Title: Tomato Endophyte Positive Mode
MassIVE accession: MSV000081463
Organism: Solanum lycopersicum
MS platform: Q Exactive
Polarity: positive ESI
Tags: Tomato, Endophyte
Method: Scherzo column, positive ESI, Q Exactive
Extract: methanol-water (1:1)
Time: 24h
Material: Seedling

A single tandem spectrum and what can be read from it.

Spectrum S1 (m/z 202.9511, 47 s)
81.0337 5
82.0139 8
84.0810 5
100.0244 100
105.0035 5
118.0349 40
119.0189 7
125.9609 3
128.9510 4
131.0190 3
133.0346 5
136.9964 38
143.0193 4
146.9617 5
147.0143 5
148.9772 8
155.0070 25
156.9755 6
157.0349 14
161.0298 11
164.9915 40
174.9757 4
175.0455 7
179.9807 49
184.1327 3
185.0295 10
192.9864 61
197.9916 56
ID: Reads as inorganic or metal-containing ion. This scan alone may not settle the call. Estimated probability 0.78.
